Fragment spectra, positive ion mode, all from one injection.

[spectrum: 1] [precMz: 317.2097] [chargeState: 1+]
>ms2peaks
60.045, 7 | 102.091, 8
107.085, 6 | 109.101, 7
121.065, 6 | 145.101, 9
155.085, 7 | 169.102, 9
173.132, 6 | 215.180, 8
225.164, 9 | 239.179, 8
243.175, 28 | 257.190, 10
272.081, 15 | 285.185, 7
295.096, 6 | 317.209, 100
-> Tentative composition C18H30NaO3+. The call may need more than this one scan. Elutes at 413 s.
Fragment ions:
317.209 = C18H30NaO3+ (precursor)
257.190 = C18H25O+ (H5NaO2 lost)
243.175 = C17H23O+ (CH7NaO2 lost)
239.179 = C18H23+ (H7NaO3 lost)
225.164 = C17H21+ (CH9NaO3 lost)
215.180 = C16H23+
173.132 = C13H17+
169.102 = C13H13+
155.085 = C12H11+
145.101 = C11H13+
121.065 = C8H9O+
109.101 = C8H13+
107.085 = C8H11+

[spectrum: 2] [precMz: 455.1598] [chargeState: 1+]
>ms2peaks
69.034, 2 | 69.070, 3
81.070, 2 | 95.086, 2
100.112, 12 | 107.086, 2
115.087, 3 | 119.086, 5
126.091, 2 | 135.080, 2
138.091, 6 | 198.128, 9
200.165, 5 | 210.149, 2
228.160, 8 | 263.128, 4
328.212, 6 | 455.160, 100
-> Tentative composition C24H29ClNaO5+. This scan alone may not settle the call. Elutes at 406 s.

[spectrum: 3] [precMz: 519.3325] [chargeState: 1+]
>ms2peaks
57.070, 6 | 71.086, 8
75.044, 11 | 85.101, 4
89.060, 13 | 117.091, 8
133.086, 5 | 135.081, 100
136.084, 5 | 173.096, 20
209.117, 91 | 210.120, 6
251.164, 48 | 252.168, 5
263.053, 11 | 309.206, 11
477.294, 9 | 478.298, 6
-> Tentative composition C30H47O7+. Elutes at 409 s.
Fragment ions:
309.206 = C18H29O4+
251.164 = C15H23O3+
209.117 = C12H17O3+
173.096 = C12H13O+
135.081 = C9H11O+
117.091 = C6H13O2+
85.101 = C6H13+
75.044 = C3H7O2+
71.086 = C5H11+
57.070 = C4H9+

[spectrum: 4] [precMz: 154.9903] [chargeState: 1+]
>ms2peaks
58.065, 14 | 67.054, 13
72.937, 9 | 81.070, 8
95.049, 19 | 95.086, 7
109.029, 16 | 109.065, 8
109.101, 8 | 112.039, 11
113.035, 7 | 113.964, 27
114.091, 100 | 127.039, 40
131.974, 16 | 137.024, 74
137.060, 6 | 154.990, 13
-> Reads as iron adduct ion (FeC4H7N2O+). This scan alone may not settle the call. Elutes at 408 s.

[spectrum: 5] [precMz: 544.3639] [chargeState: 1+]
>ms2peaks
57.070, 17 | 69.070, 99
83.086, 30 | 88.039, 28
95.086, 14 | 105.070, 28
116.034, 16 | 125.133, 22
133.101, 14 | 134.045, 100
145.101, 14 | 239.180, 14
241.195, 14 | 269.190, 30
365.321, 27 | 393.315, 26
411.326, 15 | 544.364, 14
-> Tentative composition C32H50NO6+. Another ion of the same compound would help confirm this. Elutes at 406 s.
Fragment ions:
544.364 = C32H50NO6+ (precursor)
411.326 = C28H43O2+
393.315 = C28H41O+
365.321 = C27H41+
269.190 = C19H25O+
241.195 = C18H25+
239.180 = C18H23+
145.101 = C11H13+
134.045 = C4H8NO4+
133.101 = C10H13+
125.133 = C9H17+
116.034 = C4H6NO3+
105.070 = C8H9+
95.086 = C7H11+
88.039 = C3H6NO2+
83.086 = C6H11+
69.070 = C5H9+
57.070 = C4H9+

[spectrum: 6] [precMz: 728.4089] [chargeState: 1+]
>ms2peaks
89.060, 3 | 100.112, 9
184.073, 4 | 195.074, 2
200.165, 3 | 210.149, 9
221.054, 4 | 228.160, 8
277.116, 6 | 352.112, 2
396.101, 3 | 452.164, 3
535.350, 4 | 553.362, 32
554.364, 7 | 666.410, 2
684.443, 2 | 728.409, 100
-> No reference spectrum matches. Formula: undetermined. Fragments with one fitting formula: 100.112 C6H14N+, 89.060 C4H9O2+. Elutes at 413 s.

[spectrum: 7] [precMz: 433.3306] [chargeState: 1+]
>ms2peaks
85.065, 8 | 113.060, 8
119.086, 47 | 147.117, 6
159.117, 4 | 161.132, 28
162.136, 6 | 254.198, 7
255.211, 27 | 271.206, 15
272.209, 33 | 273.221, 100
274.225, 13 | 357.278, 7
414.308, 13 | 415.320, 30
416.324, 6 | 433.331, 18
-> Tentatively Barbourgenin, CC1C2C(CC3C4CCC5CC(O)CCC5(C)C4CCC32C)OC12CCC(CO)CO2 or a related isomer (C27H44O4, [M+H]+). Elutes at 410 s.
Fragment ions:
433.331 = C27H45O4+ (precursor)
415.320 = C27H43O3+ (H2O lost)
357.278 = C24H37O2+ (C3H8O2 lost)
273.221 = C19H29O+
271.206 = C19H27O+
255.211 = C19H27+
161.132 = C12H17+
159.117 = C12H15+
147.117 = C11H15+
119.086 = C9H11+
113.060 = C6H9O2+
85.065 = C5H9O+

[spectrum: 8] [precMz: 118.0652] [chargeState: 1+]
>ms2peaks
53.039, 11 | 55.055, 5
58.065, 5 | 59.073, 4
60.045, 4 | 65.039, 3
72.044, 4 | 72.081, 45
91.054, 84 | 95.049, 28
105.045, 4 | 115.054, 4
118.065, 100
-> Tentative composition C8H8N+. Likely class: Benzene and substituted derivatives. Elutes at 407 s.
Fragment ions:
118.065 = C8H8N+ (precursor)
91.054 = C7H7+ (HCN lost)
53.039 = C4H5+ (C4H3N lost)

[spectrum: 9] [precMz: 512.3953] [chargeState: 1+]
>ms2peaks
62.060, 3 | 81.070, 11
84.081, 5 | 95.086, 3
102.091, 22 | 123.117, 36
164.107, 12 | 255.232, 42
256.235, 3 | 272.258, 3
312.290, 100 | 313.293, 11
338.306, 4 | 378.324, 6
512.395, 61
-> C29H54NO6+; most likely C29H53NO6 as [M+H]+. No structure assigned. Elutes at 409 s.
Fragment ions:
512.395 = C29H54NO6+ (precursor)
338.306 = C21H40NO2+
312.290 = C19H38NO2+
255.232 = C16H31O2+
164.107 = C10H14NO+
123.117 = C9H15+
102.091 = C5H12NO+
84.081 = C5H10N+
81.070 = C6H9+
Chance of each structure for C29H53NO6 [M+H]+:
0.17 CCCCCCCCCCCCCC(=O)OCCN1C(C)(C)CC(OC(=O)CCC(=O)O)CC1(C)C (in silico)
0.83 other

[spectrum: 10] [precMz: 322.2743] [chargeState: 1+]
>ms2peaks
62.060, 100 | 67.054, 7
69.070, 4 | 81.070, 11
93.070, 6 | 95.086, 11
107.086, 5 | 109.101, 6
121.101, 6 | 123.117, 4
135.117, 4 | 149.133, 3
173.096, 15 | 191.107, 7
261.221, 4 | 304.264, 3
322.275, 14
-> Tentatively the lipid NAE 18:3 (C20H35NO2, [M+H]+). Elutes at 403 s.
Fragment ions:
322.275 = C20H36NO2+ (precursor)
173.096 = C12H13O+
121.101 = C9H13+
109.101 = C8H13+
107.086 = C8H11+
95.086 = C7H11+
93.070 = C7H9+
81.070 = C6H9+
67.054 = C5H7+
62.060 = C2H8NO+

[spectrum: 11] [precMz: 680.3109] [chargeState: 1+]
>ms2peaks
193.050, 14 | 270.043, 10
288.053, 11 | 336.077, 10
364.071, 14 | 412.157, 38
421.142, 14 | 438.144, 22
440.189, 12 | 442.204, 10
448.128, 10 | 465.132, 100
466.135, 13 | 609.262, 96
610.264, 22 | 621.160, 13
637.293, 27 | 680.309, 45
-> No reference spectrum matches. Formula: undetermined. Elutes at 405 s.

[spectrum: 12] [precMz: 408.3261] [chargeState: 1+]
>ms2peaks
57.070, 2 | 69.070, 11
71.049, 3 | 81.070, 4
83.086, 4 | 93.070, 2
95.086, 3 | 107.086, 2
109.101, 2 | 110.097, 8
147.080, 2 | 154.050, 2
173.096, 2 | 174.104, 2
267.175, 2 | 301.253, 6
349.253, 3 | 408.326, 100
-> Tentative composition C28H42NO+. Elutes at 403 s.
Fragment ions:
408.326 = C28H42NO+ (precursor)
349.253 = C25H33O+ (C3H9N lost)
301.253 = C21H33O+
267.175 = C19H23O+
174.104 = C12H14O+•
173.096 = C12H13O+
147.080 = C10H11O+
110.097 = C7H12N+
109.101 = C8H13+
107.086 = C8H11+
95.086 = C7H11+
93.070 = C7H9+
83.086 = C6H11+
81.070 = C6H9+
71.049 = C4H7O+
69.070 = C5H9+
57.070 = C4H9+

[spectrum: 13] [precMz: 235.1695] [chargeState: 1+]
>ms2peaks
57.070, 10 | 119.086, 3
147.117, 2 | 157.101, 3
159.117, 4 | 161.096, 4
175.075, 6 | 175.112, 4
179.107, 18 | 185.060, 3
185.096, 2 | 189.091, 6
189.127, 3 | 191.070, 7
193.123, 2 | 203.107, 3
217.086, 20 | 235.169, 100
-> C15H23O2+; most likely C15H22O2 as [M+H]+. No structure assigned. Elutes at 419 s.
Fragment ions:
235.169 = C15H23O2+ (precursor)
193.123 = C12H17O2+ (C3H6 lost)
189.127 = C13H17O+ (C2H6O lost)
179.107 = C11H15O2+ (C4H8 lost)
175.112 = C12H15O+ (C3H8O lost)
161.096 = C11H13O+ (C4H10O lost)
159.117 = C12H15+ (C3H8O2 lost)
157.101 = C12H13+ (C3H10O2 lost)
147.117 = C11H15+ (C4H8O2 lost)
119.086 = C9H11+
57.070 = C4H9+
Chance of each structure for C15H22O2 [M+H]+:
0.38 3,5-Ditert-butyl-4-hydroxybenzaldehyde, CC(C)(C)c1cc(C=O)cc(C(C)(C)C)c1O
0.19 3,5-Di-tert-butylsalicylaldehyde, CC(C)(C)c1cc(C=O)c(O)c(C(C)(C)C)c1
0.04 3,5-Di-tert-butylbenzoic acid, CC(C)(C)c1cc(C(=O)O)cc(C(C)(C)C)c1
0.39 other

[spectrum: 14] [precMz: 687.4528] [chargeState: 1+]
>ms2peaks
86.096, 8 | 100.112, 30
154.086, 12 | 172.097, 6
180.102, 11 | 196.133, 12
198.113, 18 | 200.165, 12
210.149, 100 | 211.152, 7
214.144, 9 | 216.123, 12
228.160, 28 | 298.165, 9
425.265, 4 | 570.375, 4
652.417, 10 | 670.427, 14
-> Tentatively CCC(C)C1C(=O)OC(C(C)C)C(=O)N(C)C(C(C)CC)C(=O)OC(C(C)C)C(=O)N(C)C(C(C)O)C(=O)OC(C(C)C)C(=O)N1C or a related isomer (C34H59N3O10, [M+NH4]+). Likely class: Peptidomimetics. Elutes at 417 s.
Fragment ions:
670.427 = C34H60N3O10+ (NH3 lost)
652.417 = C34H58N3O9+ (H2O + NH3 lost)
570.375 = C29H52N3O8+
425.265 = C22H37N2O6+
298.165 = C15H24NO5+
228.160 = C12H22NO3+
216.123 = C10H18NO4+
214.144 = C11H20NO3+
210.149 = C12H20NO2+
200.165 = C11H22NO2+
198.113 = C10H16NO3+
196.133 = C11H18NO2+
180.102 = C10H14NO2+
172.097 = C8H14NO3+
154.086 = C8H12NO2+
100.112 = C6H14N+
86.096 = C5H12N+
Chance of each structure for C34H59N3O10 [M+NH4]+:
0.19 CCC(C)C1C(=O)OC(C(C)C)C(=O)N(C)C(C(C)CC)C(=O)OC(C(C)C)C(=O)N(C)C(C(C)O)C(=O)OC(C(C)C)C(=O)N1C
0.81 other

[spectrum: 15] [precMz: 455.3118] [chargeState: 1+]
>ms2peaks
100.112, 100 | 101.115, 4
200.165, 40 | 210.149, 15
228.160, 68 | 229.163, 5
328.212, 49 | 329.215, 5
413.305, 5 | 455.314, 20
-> Ion formula C27H44NaO4+; adduct and structure open. Another ion of the same compound would help confirm this. Much of the strong signal is not assigned to this ion. Elutes at 409 s.

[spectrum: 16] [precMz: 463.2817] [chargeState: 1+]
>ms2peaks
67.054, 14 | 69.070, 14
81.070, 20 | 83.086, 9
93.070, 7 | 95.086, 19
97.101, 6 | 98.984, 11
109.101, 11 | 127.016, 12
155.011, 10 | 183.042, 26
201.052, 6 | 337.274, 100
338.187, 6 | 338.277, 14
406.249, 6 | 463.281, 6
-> Tentatively CCCCCC=CCC=CCCCCCCCC(=O)OCC(O)COP(=O)(O)OCC or a related isomer (C23H43O7P, [M+H]+). Elutes at 410 s.
Fragment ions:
463.281 = C23H44O7P+ (precursor)
337.274 = C21H37O3+
201.052 = C5H14O6P+
183.042 = C5H12O5P+
155.011 = C3H8O5P+
127.016 = C2H8O4P+
109.101 = C8H13+
98.984 = H4O4P+
97.101 = C7H13+
95.086 = C7H11+
93.070 = C7H9+
83.086 = C6H11+
81.070 = C6H9+
69.070 = C5H9+
67.054 = C5H7+
Chance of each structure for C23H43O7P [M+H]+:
0.59 CCCCCC=CCC=CCCCCCCCC(=O)OCC(O)COP(=O)(O)OCC
0.03 CCCCCC=CCC=CCCCCCCCC(=O)OC(CO)COP(=O)(O)OCC (in silico)
0.38 other

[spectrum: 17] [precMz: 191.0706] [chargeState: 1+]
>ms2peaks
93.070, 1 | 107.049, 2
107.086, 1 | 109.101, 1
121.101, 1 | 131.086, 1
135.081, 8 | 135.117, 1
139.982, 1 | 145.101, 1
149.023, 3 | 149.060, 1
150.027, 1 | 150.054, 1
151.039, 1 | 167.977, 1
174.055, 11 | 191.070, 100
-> Reads as calcium adduct ion (CaC5H15N2O3+). Elutes at 407 s.

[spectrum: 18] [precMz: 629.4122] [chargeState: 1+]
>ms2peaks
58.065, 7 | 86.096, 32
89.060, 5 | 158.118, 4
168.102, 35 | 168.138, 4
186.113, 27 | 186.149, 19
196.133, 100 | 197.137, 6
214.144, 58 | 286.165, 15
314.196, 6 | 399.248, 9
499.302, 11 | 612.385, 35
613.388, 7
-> Tentatively enniatin J1, CC(C)C1OC(=O)C(C(C)C)N(C)C(=O)C(C(C)C)OC(=O)C(C(C)C)N(C)C(=O)C(C(C)C)OC(=O)C(C)N(C)C1=O or a related isomer (C31H53N3O9, [M+NH4]+). Elutes at 410 s.
Fragment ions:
612.385 = C31H54N3O9+ (NH3 lost)
499.302 = C25H43N2O8+
399.248 = C20H35N2O6+
314.196 = C16H28NO5+
286.165 = C14H24NO5+
214.144 = C11H20NO3+
196.133 = C11H18NO2+
186.149 = C10H20NO2+
186.113 = C9H16NO3+
168.102 = C9H14NO2+
86.096 = C5H12N+
58.065 = C3H8N+
Chance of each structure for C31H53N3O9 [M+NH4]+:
0.42 enniatin J1, CC(C)C1OC(=O)C(C(C)C)N(C)C(=O)C(C(C)C)OC(=O)C(C(C)C)N(C)C(=O)C(C(C)C)OC(=O)C(C)N(C)C1=O
0.24 CC1OC(=O)C(C(C)C)N(C)C(=O)C(C(C)C)OC(=O)C(C(C)C)N(C)C(=O)C(C(C)C)OC(=O)C(C(C)C)N(C)C1=O
0.34 other

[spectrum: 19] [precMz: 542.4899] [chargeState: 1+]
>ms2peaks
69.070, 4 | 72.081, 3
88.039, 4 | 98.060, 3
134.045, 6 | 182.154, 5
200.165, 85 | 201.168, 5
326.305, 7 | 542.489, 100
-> Tentative composition C31H64N3O4+. Elutes at 419 s.
Fragment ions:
542.489 = C31H64N3O4+ (precursor)
326.305 = C20H40NO2+
200.165 = C11H22NO2+
182.154 = C11H20NO+
134.045 = C4H8NO4+
88.039 = C3H6NO2+
69.070 = C5H9+

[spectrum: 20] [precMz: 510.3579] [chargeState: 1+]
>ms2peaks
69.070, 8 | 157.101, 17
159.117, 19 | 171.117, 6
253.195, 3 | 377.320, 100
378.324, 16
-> Tentative composition C32H48NO4+. Elutes at 404 s.
Fragment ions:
377.320 = C28H41+
171.117 = C13H15+
159.117 = C12H15+
157.101 = C12H13+
69.070 = C5H9+

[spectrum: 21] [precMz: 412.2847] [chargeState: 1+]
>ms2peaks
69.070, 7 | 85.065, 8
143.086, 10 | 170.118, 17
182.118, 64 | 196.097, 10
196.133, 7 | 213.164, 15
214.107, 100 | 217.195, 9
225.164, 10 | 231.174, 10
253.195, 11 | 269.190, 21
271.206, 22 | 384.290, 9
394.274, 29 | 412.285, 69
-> C26H38NO3+; most likely C26H37NO3 as [M+H]+. No structure assigned. Likely class: Prenol lipids. Elutes at 405 s.
Fragment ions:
412.285 = C26H38NO3+ (precursor)
394.274 = C26H36NO2+ (H2O lost)
384.290 = C25H38NO2+ (CO lost)
271.206 = C19H27O+
269.190 = C19H25O+
253.195 = C19H25+
231.174 = C16H23O+
225.164 = C17H21+
217.195 = C16H25+
213.164 = C16H21+
196.133 = C11H18NO2+
196.097 = C10H14NO3+
182.118 = C10H16NO2+
170.118 = C9H16NO2+
143.086 = C11H11+
85.065 = C5H9O+
69.070 = C5H9+

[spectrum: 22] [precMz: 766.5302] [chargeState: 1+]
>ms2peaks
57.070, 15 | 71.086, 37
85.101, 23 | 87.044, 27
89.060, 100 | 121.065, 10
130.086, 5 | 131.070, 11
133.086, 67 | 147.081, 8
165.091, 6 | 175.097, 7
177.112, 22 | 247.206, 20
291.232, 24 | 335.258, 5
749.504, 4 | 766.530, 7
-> Tentatively CCCCCCCCCc1ccc(OCCOCCOCCOCCOCCOCCOCCOCCOCCOCCOCCOCCO)cc1 or a related isomer (C39H72O13, [M+NH4]+). Elutes at 419 s.
Fragment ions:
766.530 = C39H76NO13+ (precursor)
749.504 = C39H73O13+ (NH3 lost)
335.258 = C21H35O3+
291.232 = C19H31O2+
247.206 = C17H27O+
177.112 = C8H17O4+
175.097 = C8H15O4+
165.091 = C10H13O2+
147.081 = C10H11O+
133.086 = C6H13O3+
131.070 = C6H11O3+
121.065 = C8H9O+
89.060 = C4H9O2+
87.044 = C4H7O2+
85.101 = C6H13+
71.086 = C5H11+
57.070 = C4H9+
Chance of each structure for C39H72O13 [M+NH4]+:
0.33 CCCCCCCCCc1ccc(OCCOCCOCCOCCOCCOCCOCCOCCOCCOCCOCCOCCO)cc1
0.04 CCCCCCC(C)(C)c1ccc(OCCOCCOCCOCCOCCOCCOCCOCCOCCOCCOCCOCCO)cc1
0.63 other

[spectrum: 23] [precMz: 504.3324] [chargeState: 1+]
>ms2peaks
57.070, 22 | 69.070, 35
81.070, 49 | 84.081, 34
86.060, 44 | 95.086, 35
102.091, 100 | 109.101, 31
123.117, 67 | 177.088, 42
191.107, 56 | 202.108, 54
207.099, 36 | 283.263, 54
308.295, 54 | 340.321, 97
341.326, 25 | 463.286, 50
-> Tentative composition C29H46NO6+. This scan alone may not settle the call. Elutes at 404 s.
Fragment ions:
340.321 = C21H42NO2+
308.295 = C20H38NO+
283.263 = C18H35O2+
202.108 = C9H16NO4+
191.107 = C12H15O2+
123.117 = C9H15+
109.101 = C8H13+
102.091 = C5H12NO+
95.086 = C7H11+
86.060 = C4H8NO+
84.081 = C5H10N+
81.070 = C6H9+
69.070 = C5H9+
57.070 = C4H9+

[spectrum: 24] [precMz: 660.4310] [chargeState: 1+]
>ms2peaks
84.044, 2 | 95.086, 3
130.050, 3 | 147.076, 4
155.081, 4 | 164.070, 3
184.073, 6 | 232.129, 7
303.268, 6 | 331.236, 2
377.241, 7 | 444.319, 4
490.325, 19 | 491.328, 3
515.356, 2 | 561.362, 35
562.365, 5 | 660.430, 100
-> Tentatively Isariin, CCCCCCCCCC1CC(=O)NCC(=O)NC(C(C)C)C(=O)NC(CC(C)C)C(=O)NC(C)C(=O)NC(C(C)C)C(=O)O1 or a related isomer (C33H59N5O7, [M+Na]+). Likely class: Peptidomimetics. This scan alone may not settle the call. Elutes at 419 s.
Fragment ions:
660.430 = C33H59N5NaO7+ (precursor)
561.362 = C28H50N4NaO6+ (C5H9NO lost)
515.356 = C27H48N4NaO4+
303.268 = C21H35O+
232.129 = C9H18N3O4+
184.073 = C10H11NNaO+
164.070 = C9H10NO2+
155.081 = C7H11N2O2+
147.076 = C5H11N2O3+
130.050 = C5H8NO3+
95.086 = C7H11+
84.044 = C4H6NO+
Chance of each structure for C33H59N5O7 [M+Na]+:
0.13 Isariin, CCCCCCCCCC1CC(=O)NCC(=O)NC(C(C)C)C(=O)NC(CC(C)C)C(=O)NC(C)C(=O)NC(C(C)C)C(=O)O1
0.04 CCCCCCCC(C)C1CC(=O)NCC(=O)NC(C(C)C)C(=O)NC(CC(C)C)C(=O)NC(C)C(=O)NC(C(C)C)C(=O)O1 (in silico)
0.83 other

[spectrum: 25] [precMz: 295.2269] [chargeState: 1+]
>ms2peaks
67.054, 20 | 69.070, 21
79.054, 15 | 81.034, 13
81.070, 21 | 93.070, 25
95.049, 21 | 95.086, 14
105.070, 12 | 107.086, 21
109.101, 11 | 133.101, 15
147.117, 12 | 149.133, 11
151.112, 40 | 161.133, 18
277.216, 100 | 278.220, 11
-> Tentatively the lipid FA 18:3;O (C18H30O3, [M+H]+). Elutes at 410 s.
Fragment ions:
277.216 = C18H29O2+ (H2O lost)
161.133 = C12H17+
151.112 = C10H15O+
149.133 = C11H17+
147.117 = C11H15+
133.101 = C10H13+
109.101 = C8H13+
107.086 = C8H11+
105.070 = C8H9+
95.086 = C7H11+
95.049 = C6H7O+
93.070 = C7H9+
81.070 = C6H9+
81.034 = C5H5O+
79.054 = C6H7+
69.070 = C5H9+
67.054 = C5H7+

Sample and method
Organism or sample type: Alternaria
Mass spectrometer: Q Exactive
Extract: ethyl acetate
Method: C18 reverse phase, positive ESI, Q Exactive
Time: 3 weeks
Material: fungal culture extract
Dataset: Chemical and Genetic Fungal Diversity
